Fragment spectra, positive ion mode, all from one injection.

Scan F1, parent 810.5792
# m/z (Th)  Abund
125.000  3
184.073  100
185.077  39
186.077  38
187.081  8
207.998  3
Tentatively the lipid PE 40:6 (C45H78NO8P, [M+NH4]+). What was isolated is the M+1 isotope of that ion. Retention time: 50.6 min.

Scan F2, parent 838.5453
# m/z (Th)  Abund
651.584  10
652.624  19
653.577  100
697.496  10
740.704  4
Tentatively the lipid PS 40:6 (C46H78NO10P, [M+H]+). What was isolated is the M+2 isotope of that ion. Retention time: 50.7 min.

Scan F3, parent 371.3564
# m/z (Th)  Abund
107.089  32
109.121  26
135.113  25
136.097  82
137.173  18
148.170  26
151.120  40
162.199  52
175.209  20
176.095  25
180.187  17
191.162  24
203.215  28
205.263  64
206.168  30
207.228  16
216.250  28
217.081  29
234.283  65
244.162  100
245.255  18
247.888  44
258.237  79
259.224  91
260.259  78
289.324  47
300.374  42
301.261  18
Low-mass fragments fit 136.097 C5H14NO3+. Retention time: 50.9 min.

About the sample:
Species: Mus musculus
Instrument: LTQ Orbitrap Velos
Study design: Lipidomics of C57BL/6J mouse cortex after infection with wild-type West Nile virus, an E218A mutant, or mock inoculation with PBS. Samples were collected at 1, 2, 4 and 6 days after infection with 5 mice per group.
Material: brain cortex
Method: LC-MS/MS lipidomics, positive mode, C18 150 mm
Treatment: West Nile virus E218A mutant
Extract: MPLEx chloroform/methanol, lipid phase
Strain: C57BL/6J
Time: 1 days
Project: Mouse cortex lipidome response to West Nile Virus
